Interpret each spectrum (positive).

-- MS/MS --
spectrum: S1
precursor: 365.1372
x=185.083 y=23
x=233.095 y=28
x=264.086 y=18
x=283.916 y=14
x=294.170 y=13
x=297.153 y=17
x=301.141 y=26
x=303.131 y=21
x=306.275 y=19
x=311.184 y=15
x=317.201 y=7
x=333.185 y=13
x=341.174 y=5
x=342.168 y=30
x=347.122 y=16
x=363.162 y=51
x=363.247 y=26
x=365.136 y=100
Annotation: Best ion formula, uncertain: C20H22NaO5+. This ion alone may not settle the call. Some main peaks are unassigned, so the spectrum may be mixed. Retention 105 s.

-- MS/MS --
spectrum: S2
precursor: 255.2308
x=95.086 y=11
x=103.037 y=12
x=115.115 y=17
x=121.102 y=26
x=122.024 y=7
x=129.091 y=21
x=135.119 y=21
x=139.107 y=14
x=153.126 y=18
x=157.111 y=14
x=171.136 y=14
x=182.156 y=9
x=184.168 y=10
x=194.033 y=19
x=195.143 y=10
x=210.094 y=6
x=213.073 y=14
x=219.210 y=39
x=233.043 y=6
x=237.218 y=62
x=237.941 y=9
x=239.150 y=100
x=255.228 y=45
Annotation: Likely formula C16H30O2 ([M+H]+, ion C16H31O2+). Retention 109 s.

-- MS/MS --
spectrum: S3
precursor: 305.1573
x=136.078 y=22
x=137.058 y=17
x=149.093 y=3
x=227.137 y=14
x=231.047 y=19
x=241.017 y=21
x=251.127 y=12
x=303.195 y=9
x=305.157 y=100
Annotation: Best ion formula, uncertain: C12H26NaO7+. This ion alone may not settle the call. Retention 112 s.

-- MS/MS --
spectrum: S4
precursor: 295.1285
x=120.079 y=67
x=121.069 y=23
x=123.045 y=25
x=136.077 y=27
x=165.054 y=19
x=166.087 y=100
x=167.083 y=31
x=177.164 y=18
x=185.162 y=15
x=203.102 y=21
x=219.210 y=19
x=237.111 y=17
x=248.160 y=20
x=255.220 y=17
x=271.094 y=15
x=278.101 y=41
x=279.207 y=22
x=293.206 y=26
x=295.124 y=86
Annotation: Precursor loses NH3 to 278.101, C5H7NO3 to 166.087. Retention 114 s.

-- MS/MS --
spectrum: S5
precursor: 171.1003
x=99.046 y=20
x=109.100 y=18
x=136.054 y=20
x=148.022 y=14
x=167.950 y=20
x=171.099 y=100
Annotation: Best ion formula, uncertain: C7H16NaO3+. This scan alone may not settle the call. Retention 114 s.

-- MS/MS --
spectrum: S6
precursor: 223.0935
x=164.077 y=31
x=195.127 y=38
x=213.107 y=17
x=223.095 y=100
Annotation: Best ion formula, uncertain: C10H16NaO4+. This scan alone may not settle the call. Retention 115 s.

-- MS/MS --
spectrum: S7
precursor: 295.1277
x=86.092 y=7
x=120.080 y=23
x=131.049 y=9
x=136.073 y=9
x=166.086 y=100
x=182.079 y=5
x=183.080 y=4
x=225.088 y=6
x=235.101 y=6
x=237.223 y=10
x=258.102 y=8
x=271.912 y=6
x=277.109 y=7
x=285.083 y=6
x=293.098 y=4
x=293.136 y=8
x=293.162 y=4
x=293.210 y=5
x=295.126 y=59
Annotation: Likely Glutamylphenylalanine, NC(CCC(=O)NC(Cc1ccccc1)C(=O)O)C(=O)O (C14H18N2O5, [M+H]+). (p = 0.84). Retention 116 s.
Candidates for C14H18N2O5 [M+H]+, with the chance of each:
- Glutamylphenylalanine, NC(CCC(=O)NC(Cc1ccccc1)C(=O)O)C(=O)O (0.84)
- something else (0.16)
Annotated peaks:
- m/z 120.080 C8H10N+ phenylalanine immonium
- m/z 131.049 C9H7O+
- m/z 166.086 C9H12NO2+ (piece *NC(Cc1ccccc1)C(=O)O)
- m/z 183.080 C13H11O+
- m/z 295.126 C14H19N2O5+ precursor

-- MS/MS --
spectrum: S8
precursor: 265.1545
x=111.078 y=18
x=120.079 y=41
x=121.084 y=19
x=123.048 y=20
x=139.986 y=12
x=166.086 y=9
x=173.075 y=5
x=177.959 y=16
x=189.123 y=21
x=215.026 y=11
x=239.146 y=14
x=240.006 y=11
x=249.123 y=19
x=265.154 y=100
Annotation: Composition C14H21N2O3+; not identified further. This scan alone may not settle the call. Retention 118 s.

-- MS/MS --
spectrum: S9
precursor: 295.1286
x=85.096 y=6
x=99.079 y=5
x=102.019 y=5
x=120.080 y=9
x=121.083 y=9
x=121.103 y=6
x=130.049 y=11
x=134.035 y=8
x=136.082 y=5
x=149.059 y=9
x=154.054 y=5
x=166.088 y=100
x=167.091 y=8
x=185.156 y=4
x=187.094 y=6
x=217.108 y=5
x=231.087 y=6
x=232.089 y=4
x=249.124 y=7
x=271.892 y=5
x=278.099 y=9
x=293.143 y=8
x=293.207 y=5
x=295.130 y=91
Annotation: Composition C14H19N2O5+; not identified further. Retention 118 s.

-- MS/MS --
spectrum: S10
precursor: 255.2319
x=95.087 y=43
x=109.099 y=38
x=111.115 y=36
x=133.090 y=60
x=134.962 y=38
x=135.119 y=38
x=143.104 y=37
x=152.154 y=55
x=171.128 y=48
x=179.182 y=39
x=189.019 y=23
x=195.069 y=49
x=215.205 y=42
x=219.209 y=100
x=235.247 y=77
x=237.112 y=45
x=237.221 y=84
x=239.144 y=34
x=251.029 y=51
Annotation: Likely formula C16H30O2 ([M+H]+, ion C16H31O2+). Some main peaks are unassigned, so the spectrum may be mixed. Retention 118 s.

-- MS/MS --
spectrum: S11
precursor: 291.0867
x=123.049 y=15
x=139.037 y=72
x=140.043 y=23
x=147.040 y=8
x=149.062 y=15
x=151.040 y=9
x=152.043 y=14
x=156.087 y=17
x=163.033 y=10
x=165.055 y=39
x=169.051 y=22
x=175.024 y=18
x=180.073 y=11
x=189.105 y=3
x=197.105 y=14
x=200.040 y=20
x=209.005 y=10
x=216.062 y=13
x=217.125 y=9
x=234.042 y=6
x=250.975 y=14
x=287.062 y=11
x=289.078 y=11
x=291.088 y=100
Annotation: Likely formula C15H14O6 ([M+H]+, ion C15H15O6+). Retention 119 s.

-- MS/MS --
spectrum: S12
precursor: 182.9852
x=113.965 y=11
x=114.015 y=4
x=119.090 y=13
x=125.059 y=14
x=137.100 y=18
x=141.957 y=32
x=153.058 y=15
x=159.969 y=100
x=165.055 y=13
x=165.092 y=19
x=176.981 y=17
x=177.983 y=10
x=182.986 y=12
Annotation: Reads as inorganic or metal-containing ion. (p = 0.80). Retention 119 s.

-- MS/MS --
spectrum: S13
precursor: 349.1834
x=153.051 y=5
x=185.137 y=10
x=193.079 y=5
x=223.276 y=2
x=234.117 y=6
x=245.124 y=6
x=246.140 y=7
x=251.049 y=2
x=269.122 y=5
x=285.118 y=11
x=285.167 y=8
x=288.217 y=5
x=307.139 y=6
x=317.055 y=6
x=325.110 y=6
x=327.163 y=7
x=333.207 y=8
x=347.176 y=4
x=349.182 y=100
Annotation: Best ion formula, uncertain: C18H23F2N4O+. This scan alone may not settle the call. Retention 121 s.

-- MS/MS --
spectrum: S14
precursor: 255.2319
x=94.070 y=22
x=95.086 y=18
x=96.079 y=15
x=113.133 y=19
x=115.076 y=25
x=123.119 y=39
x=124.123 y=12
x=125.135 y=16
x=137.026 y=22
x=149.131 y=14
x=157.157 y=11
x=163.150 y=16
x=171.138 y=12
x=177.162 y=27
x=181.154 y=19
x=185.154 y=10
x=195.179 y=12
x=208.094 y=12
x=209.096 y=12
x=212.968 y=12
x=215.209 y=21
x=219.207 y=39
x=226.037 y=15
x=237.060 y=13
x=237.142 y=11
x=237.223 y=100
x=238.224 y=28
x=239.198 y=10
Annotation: Likely formula C16H30O2 ([M+H]+, ion C16H31O2+). Retention 121 s.

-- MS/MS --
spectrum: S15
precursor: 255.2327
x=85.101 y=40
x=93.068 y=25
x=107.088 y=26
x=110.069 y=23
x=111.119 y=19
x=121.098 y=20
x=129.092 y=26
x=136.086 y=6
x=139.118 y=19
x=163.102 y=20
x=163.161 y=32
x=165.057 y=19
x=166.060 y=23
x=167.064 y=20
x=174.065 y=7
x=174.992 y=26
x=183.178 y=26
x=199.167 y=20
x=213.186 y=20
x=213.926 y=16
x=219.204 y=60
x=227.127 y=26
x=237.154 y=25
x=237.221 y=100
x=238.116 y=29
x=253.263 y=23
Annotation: Precursor loses H2O to 237.221, C3H6 to 213.186. Small ions: 129.092 C7H13O2+, 85.101 C6H13+. Retention 123 s.

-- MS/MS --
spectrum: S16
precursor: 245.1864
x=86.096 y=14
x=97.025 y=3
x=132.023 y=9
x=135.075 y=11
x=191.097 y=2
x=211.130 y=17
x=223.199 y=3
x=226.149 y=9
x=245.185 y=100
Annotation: Composition C12H25N2O3+; not identified further. This scan alone may not settle the call. Retention 123 s.

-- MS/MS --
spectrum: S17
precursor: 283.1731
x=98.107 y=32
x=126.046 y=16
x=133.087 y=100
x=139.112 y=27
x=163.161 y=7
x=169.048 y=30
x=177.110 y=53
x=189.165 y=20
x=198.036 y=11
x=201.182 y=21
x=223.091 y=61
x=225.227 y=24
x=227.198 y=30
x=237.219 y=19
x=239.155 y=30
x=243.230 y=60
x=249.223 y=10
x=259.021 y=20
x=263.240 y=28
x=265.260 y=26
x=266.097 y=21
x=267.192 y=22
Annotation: Composition C12H27O7+; not identified further. This scan alone may not settle the call. Some main peaks are unassigned, so the spectrum may be mixed. Retention 123 s.

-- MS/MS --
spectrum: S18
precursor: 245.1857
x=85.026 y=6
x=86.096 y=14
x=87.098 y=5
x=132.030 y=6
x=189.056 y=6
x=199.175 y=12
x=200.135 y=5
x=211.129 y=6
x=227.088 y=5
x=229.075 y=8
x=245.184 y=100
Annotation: Likely formula C12H24N2O3 ([M+H]+, ion C12H25N2O3+). Retention 124 s.

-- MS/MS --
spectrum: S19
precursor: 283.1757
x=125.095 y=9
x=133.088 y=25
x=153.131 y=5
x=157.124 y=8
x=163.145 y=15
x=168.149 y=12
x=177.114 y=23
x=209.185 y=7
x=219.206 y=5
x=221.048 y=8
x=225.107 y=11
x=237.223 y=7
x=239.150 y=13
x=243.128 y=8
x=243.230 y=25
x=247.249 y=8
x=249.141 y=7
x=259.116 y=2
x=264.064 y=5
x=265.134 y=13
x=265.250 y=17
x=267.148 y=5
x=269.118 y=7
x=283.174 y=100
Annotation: Composition C12H27O7+; not identified further. This scan alone may not settle the call. Retention 125 s.

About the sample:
Organism: Homo sapiens
Acquired on: maXis
Preparation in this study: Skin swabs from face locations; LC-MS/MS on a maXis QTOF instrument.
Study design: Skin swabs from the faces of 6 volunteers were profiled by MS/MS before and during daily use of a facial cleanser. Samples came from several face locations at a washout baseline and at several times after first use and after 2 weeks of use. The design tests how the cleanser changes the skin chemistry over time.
Time: day 14, 84 hours after use
Treatment: Colgate facial cleanser
Material: facial skin swab
Project: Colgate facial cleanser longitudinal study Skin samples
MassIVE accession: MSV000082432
